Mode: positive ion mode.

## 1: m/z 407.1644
(81.0700, 731) (C6H9+); (135.1168, 669) (C10H15+); (177.1274, 411) (C12H17O+); (189.0546, 493) (C11H9O3+); (195.1379, 621) (C12H19O2+); (199.0213, 275) (C12H7OS+); (231.1356, 268); (233.0267, 896) (C12H9O3S+); (274.1435, 1000) (C16H20NO3+); (275.1468, 322)
ID: Tentative composition C20H27N2O5S+. A better scan would help confirm this. Elutes at 3.5 min.

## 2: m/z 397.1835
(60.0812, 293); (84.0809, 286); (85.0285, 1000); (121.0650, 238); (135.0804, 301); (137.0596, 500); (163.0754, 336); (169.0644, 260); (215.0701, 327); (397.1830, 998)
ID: By mass alone: 135.0804 C9H11O+, 121.0650 C8H9O+, 85.0285 C4H5O2+, 84.0809 C5H10N+, 60.0812 C3H10N+. Often a marker: 85.0285 (the acylcarnitine marker), 84.0809 (lysine or pipecolate immonium); isomers are possible. Elutes at 3.5 min.

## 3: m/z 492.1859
(107.0491, 492) (C7H7O+); (133.0647, 1000) (C9H9O+); (145.0647, 64) (C10H9O+); (149.0597, 118) (C9H9O2+); (245.0958, 60) (C18H13O+); (263.1062, 303) (C18H15O2+); (281.1166, 565) (C18H17O3+); (282.1199, 53); (299.1270, 831) (C18H19O4+); (300.1305, 83)
ID: [M+NH4]+ of C24H26O10; a weak lead is Enterolactone 3''-glucuronide, O=C1OCC(Cc2cccc(OC3OC(C(=O)O)C(O)C(O)C3O)c2)C1Cc1cccc(O)c1 or something close to it. Class: Lignan glycosides. Elutes at 3.5 min.
Possible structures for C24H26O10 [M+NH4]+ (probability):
- Enterolactone 3''-glucuronide, O=C1OCC(Cc2cccc(OC3OC(C(=O)O)C(O)C(O)C3O)c2)C1Cc1cccc(O)c1, p=0.26
- Enterolactone 3'-glucuronide, O=C1OCC(Cc2cccc(O)c2)C1Cc1cccc(OC2OC(C(=O)O)C(O)C(O)C2O)c1, p=0.24
- other, p=0.50

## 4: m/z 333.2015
(60.0812, 168) (C3H10N+); (67.0545, 67) (C5H7+); (85.0285, 1000) (C4H5O2+); (109.1012, 159) (C8H13+); (110.1045, 107); (125.0960, 53) (C8H13O+); (127.1117, 73) (C8H15O+); (128.1150, 53); (144.1019, 80) (C7H14NO2+); (333.2015, 676) (C15H29N2O6+ precursor)
ID: Tentative composition C15H29N2O6+. Elutes at 3.5 min.

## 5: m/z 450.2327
(119.0855, 289) (C9H11+); (123.0804, 299) (C8H11O+); (161.1325, 329) (C12H17+); (175.1485, 224) (C13H19+); (185.1324, 287) (C14H17+); (189.0544, 289) (C11H9O3+); (203.1431, 525) (C14H19O+); (221.1538, 1000) (C14H21O2+); (239.1643, 476) (C14H23O3+); (274.1435, 771)
ID: Tentative composition C20H36NO10+. A better scan would help confirm this. Elutes at 3.6 min.

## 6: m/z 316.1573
(84.0445, 83) (C4H6NO+); (85.0285, 184) (C4H5O2+); (93.0699, 301) (C7H9+); (95.0855, 105) (C7H11+); (107.0856, 269) (C8H11+); (122.0270, 356) (C3H8NO2S+); (130.0499, 339) (C5H8NO3+); (135.1168, 1000) (C10H15+); (161.1326, 81) (C12H17+); (164.0377, 131) (C5H10NO3S+)
ID: Tentative composition C15H26NO4S+. This spectrum alone may not be enough to confirm it. Elutes at 3.6 min.

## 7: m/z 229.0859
(105.0337, 31); (147.1169, 85); (151.0392, 80) (C8H7O3+ (loss of C6H6)); (165.0700, 31); (165.1277, 31); (167.0856, 1000) (C13H11+ (loss of CH2O3)); (168.0890, 298); (229.0860, 129) (C14H13O3+ precursor)
ID: Ion C14H13O3+, likely [M+H]+ of C14H12O3; structure open. Class: Benzene and substituted derivatives. Elutes at 3.6 min.
Possible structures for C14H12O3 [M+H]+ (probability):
- Benzilic acid, O=C(O)C(O)(c1ccccc1)c1ccccc1, p=0.10
- 2-(4-phenylphenyl)ethaneperoxoic acid, O=C(Cc1ccc(-c2ccccc2)cc1)OO, p=0.04
- (2-phenylphenyl)methyl hydrogen carbonate, O=C(O)OCc1ccccc1-c1ccccc1, p=0.03
- other, p=0.83

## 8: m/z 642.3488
(76.0396, 207) (C2H6NO2+); (158.0812, 130) (C7H12NO3+); (209.1323, 194) (C16H17+); (227.1436, 141) (C16H19O+); (319.2418, 290) (C24H31+); (333.0627, 500) (C19H11NO5+•); (337.2524, 547) (C24H33O+); (412.2850, 1000) (C26H38NO3+); (413.2882, 159); (430.2948, 317) (C26H40NO4+)
ID: [M+H]+ of C32H51NO12; a weak lead is CC(CCC(=O)NCC(=O)O)C1CCC2C3C(O)CC4CC(OC5OC(C(=O)O)C(O)C(O)C5O)CCC4(C)C3CC(O)C12C or something close to it. Class: Steroids and steroid derivatives. Elutes at 3.6 min.
Possible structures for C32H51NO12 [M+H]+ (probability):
- CC(CCC(=O)NCC(=O)O)C1CCC2C3C(O)CC4CC(OC5OC(C(=O)O)C(O)C(O)C5O)CCC4(C)C3CC(O)C12C, p=0.19
- CC(CCC(=O)NCC(=O)O)C1CCC2C3CCC4CC(OC5OC(C(=O)O)C(O)C(O)C5O)CC(O)C4(C)C3CC(O)C12C, p=0.04
- CC(CCC(=O)NCC(=O)O)C1CCC2C3C(O)CC4CC(O)CCC4(C)C3CC(OC3OC(C(=O)O)C(O)C(O)C3O)C12C (in silico), p=0.03
- other, p=0.74

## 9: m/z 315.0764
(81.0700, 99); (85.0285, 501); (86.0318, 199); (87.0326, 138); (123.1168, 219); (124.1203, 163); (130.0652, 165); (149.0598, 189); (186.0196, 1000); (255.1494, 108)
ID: By mass alone: 130.0652 C9H8N+, 85.0285 C4H5O2+, 81.0700 C6H9+. Often a marker: 130.0652 (indole methylene); isomers are possible. Elutes at 3.6 min.

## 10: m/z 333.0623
(60.0813, 151) (C3H10N+); (81.0700, 196) (C6H9+); (85.0285, 1000) (C4H5O2+); (95.0855, 168) (C7H11+); (121.1013, 179) (C9H13+); (129.0732, 181); (145.0489, 159); (149.0598, 221) (C9H9O2+); (273.1338, 186); (333.0634, 355) (C12H14N4NaO4S+ precursor)
ID: Tentatively Sulfadimethoxine, COc1cc(NS(=O)(=O)c2ccc(N)cc2)nc(OC)n1 (C12H14N4O4S, [M+Na]+). Class: Benzene and substituted derivatives. This ion alone may not settle the call. Elutes at 3.6 min.

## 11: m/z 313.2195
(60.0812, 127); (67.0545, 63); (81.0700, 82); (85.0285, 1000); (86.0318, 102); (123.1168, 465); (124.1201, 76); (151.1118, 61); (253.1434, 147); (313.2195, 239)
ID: Tentatively the lipid CAR 10:2 (C17H29NO4, [M+H]+). The selected precursor is its M+1 isotope peak. Elutes at 3.6 min.

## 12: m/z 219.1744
(95.0855, 140) (C7H11+); (105.0699, 164) (C8H9+); (107.0855, 137) (C8H11+); (119.0855, 124) (C9H11+); (145.0648, 1000); (145.1012, 360) (C11H13+ (loss of C4H10O)); (159.1169, 252) (C12H15+ (loss of C3H8O)); (161.1325, 147) (C12H17+ (loss of C3H6O)); (201.1637, 581) (C15H21+ (loss of H2O)); (219.1745, 568) (C15H23O+ precursor)
ID: The ion is C15H23O+. Elutes at 3.6 min.

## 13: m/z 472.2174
(127.0753, 35); (141.0182, 73) (C6H5O4+); (165.0911, 1000) (C10H13O2+); (166.0945, 44); (261.1483, 136) (C16H21O3+); (279.1587, 182) (C16H23O4+)
ID: [M+NH4]+ of C22H30O10; probably alpha-CEHC glucuronide, Cc1c(C)c2c(c(C)c1OC1OC(C(=O)O)C(O)C(O)C1O)CCC(C)(CCC(=O)O)O2 or a near isomer. Class: Organooxygen compounds. Elutes at 3.6 min.
Possible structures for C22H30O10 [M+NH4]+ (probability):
- alpha-CEHC glucuronide, Cc1c(C)c2c(c(C)c1OC1OC(C(=O)O)C(O)C(O)C1O)CCC(C)(CCC(=O)O)O2, p=0.36
- other, p=0.64

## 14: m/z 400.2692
(60.0812, 127) (C3H10N+); (93.0699, 105) (C7H9+); (95.0855, 106) (C7H11+); (97.0648, 137) (C6H9O+); (105.0699, 129) (C8H9+); (121.1012, 230) (C9H13+); (133.1012, 141) (C10H13+); (161.1326, 619) (C12H17+); (197.1536, 142) (C12H21O2+); (400.2695, 1000) (C21H38NO6+ precursor)
ID: Tentatively the lipid CAR 14:2;O2 (C21H37NO6, [M+H]+). Elutes at 3.7 min.

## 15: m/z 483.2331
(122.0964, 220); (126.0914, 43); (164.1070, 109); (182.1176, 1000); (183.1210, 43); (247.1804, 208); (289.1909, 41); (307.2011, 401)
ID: Ranked ion formulas (unconfirmed): C23H35N2O9+, score 0.59. Under C23H35N2O9+: main product ions: 307.2011 C17H27N2O3+, 289.1909 C17H25N2O2+, 247.1804 C15H23N2O+, 182.1176 C10H16NO2+, 164.1070 C10H14NO+, 126.0914 C7H12NO+, 122.0964 C8H12N+. Precursor loses C6H8O6 to 307.2011. Elutes at 3.7 min.

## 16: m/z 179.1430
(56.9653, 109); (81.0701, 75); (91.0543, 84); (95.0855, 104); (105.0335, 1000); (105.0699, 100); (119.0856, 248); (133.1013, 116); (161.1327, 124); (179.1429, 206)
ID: The ion is C12H19O+. Much of the strong signal is not assigned to this ion. Elutes at 3.7 min.

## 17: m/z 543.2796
(141.0182, 354) (C6H5O4+); (159.0289, 90) (C6H7O5+); (161.0961, 105) (C11H13O+); (253.1949, 274) (C19H25+); (271.2054, 626) (C19H27O+); (283.2054, 109) (C20H27O+); (295.2052, 118) (C21H27O+); (313.2155, 309) (C21H29O2+); (331.2266, 1000) (C21H31O3+); (349.2379, 88) (C21H33O4+)
ID: [M+H]+ of C27H42O11; a weak lead is Cortolone-3-glucuronide, CC12CC(OC3OC(C(=O)O)C(O)C(O)C3O)CCC1CCC1C2C(=O)CC2(C)C1CCC2(O)C(O)CO or something close to it. Class: Steroids and steroid derivatives. Elutes at 3.7 min.
Possible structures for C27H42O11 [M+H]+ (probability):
- CC12CCC(OC3OC(C(=O)O)C(O)C(O)C3O)CC1CCC1C2C(=O)CC2(C)C1CCC2(O)C(O)CO, p=0.23
- Cortolone-3-glucuronide, CC12CC(OC3OC(C(=O)O)C(O)C(O)C3O)CCC1CCC1C2C(=O)CC2(C)C1CCC2(O)C(O)CO, p=0.13
- CC12CCC(O)CC1CCC1C2C(O)CC2(C)C1CCC2(O)C(=O)COC1OC(C(=O)O)C(O)C(O)C1O, p=0.05
- other, p=0.59

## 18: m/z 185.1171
(69.0702, 440) (C5H9+); (79.0544, 258) (C6H7+); (81.0700, 256) (C6H9+); (84.9598, 1000); (87.0078, 519) (C3H3O3+ (loss of C7H14)); (93.0699, 369) (C7H9+ (loss of C3H8O3)); (97.1011, 245) (C7H13+ (loss of C3H4O3)); (102.9702, 228); (121.1012, 311) (C9H13+ (loss of CH2O2 + H2O)); (167.1067, 248) (C10H15O2+ (loss of H2O))
ID: The ion is C10H17O3+. Elutes at 3.7 min.
Possible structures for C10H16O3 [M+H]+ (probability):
- CC12CCC(=O)OC1CCCCO2, p=0.14
- 1,6,6-trimethyl-2,7-dioxabicyclo[3.2.2]nonan-3-one, CC12CCC(CC(=O)O1)C(C)(C)O2, p=0.09
- 7,8a-dimethyl-3,3a,4,5,6,7-hexahydrofuro[2,3-b]oxepin-2-one, CC1CCCC2CC(=O)OC2(C)O1, p=0.07
- other, p=0.70

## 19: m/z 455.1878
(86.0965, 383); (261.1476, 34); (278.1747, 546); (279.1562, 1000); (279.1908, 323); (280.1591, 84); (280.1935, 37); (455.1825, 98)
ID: Precursor loses C6H8O6 to 279.1562. By mass alone: 86.0965 C5H12N+. Often a marker: 86.0965 (leucine or isoleucine immonium); isomers are possible. Elutes at 3.7 min.

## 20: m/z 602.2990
(61.0401, 108); (84.0445, 100) (C4H6NO+); (126.0550, 420) (C6H8NO2+); (133.1013, 108) (C10H13+); (138.0550, 1000) (C7H8NO2+); (144.0656, 205) (C6H10NO3+); (168.0656, 318) (C8H10NO3+); (186.0761, 336) (C8H12NO4+); (204.0868, 665) (C8H14NO5+); (347.2220, 109) (C21H31O4+)
ID: Tentative composition C29H48NO10S+. Elutes at 3.7 min.

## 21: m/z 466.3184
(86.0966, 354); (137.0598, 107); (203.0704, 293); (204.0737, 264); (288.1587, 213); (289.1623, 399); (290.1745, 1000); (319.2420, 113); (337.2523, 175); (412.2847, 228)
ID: By mass alone: 137.0598 C8H9O2+, 86.0966 C5H12N+. Often a marker: 86.0966 (leucine or isoleucine immonium); isomers are possible. Elutes at 3.7 min.

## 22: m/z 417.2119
(71.0858, 226) (C5H11+); (85.1013, 248) (C6H13+); (95.0855, 195) (C7H11+); (99.0805, 339) (C6H11O+); (113.0961, 325) (C7H13O+); (121.1012, 232) (C9H13+); (139.1117, 340) (C9H15O+); (149.0235, 1000) (C8H5O3+); (205.1588, 517) (C14H21O+); (223.1694, 842) (C14H23O2+)
ID: Ion C20H33O9+, likely [M+H]+ of C20H32O9; structure open. Elutes at 3.8 min.

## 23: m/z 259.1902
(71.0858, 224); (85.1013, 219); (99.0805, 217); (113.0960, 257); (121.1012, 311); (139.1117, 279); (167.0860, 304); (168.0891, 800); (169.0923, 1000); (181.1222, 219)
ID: By mass alone: 139.1117 C9H15O+, 113.0960 C7H13O+, 99.0805 C6H11O+, 85.1013 C6H13+, 71.0858 C5H11+. Elutes at 3.8 min.

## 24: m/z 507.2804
(81.0702, 437) (C6H9+); (85.0285, 439) (C4H5O2+); (93.0699, 606) (C7H9+); (95.0857, 853) (C7H11+); (107.0856, 475) (C8H11+); (121.1011, 423) (C9H13+); (133.1010, 294) (C10H13+); (135.1169, 764) (C10H15+); (277.2169, 1000) (C18H29O2+); (313.2135, 541)
ID: Ion C24H43O11+, likely [M+H]+ of C24H42O11; structure open. Elutes at 3.8 min.

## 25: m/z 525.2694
(85.0285, 369) (C4H5O2+); (127.0392, 224) (C6H7O3+); (141.0183, 655) (C6H5O4+); (145.0497, 192) (C6H9O4+); (283.2057, 182) (C20H27O+); (295.2049, 336) (C21H27O+); (301.2157, 1000) (C20H29O2+); (313.2153, 365) (C21H29O2+); (319.2265, 295) (C20H31O3+); (331.2268, 375) (C21H31O3+)
ID: Tentative composition C27H41O10+. Elutes at 3.8 min.

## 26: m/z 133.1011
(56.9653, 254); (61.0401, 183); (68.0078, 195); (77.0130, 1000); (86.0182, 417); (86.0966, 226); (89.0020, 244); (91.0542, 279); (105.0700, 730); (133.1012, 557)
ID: Precursor loses C2H4 to 105.0700, C3H6 to 91.0542. By mass alone: 105.0700 C8H9+, 91.0542 C7H7+. Often a marker: 91.0542 (benzyl or tropylium); isomers are possible. Elutes at 3.8 min.

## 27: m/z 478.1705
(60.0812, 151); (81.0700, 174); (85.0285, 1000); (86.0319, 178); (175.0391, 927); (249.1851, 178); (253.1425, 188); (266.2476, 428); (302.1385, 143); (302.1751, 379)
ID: Precursor loses C6H8O6 to 302.1385. By mass alone: 85.0285 C4H5O2+, 81.0700 C6H9+, 60.0812 C3H10N+. Often a marker: 85.0285 (the acylcarnitine marker); isomers are possible. Elutes at 3.8 min.

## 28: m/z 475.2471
(60.0812, 168) (C3H10N+); (85.0285, 1000) (C4H5O2+); (122.0271, 207) (C3H8NO2S+); (130.0863, 159) (C6H12NO2+); (144.1020, 107) (C7H14NO2+); (151.1118, 151) (C10H15O+); (164.0377, 133) (C5H10NO3S+); (169.1224, 140) (C10H17O2+); (253.1434, 317) (C14H21O4+); (475.2475, 580) (C22H39N2O7S+ precursor)
ID: Ion C22H39N2O7S+, likely [M+H]+ of C22H38N2O7S; structure open. Elutes at 3.8 min.
Possible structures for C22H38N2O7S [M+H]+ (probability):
- CCCCCC=CC(CC(=O)OC(CC(=O)[O-])C[N+](C)(C)C)SCC(NC(C)=O)C(=O)O (in silico), p=0.15
- other, p=0.85

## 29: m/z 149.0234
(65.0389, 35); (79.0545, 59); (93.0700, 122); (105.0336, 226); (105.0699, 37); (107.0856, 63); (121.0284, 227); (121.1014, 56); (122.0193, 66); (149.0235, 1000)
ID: The ion is C8H5O3+. May be an in-source fragment. Elutes at 3.8 min.

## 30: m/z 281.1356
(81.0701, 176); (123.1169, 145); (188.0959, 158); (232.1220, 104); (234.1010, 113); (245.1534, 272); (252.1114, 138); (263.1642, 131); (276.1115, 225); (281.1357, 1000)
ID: By mass alone: 123.1169 C9H15+, 81.0701 C6H9+. Elutes at 3.8 min.

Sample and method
Sample origin: Homo sapiens
Mass spectrometer: Q Exactive
Method: C18 RP-UHPLC, positive mode, Q Exactive
Material: urine
Data set: IIN - Seed Urine Data
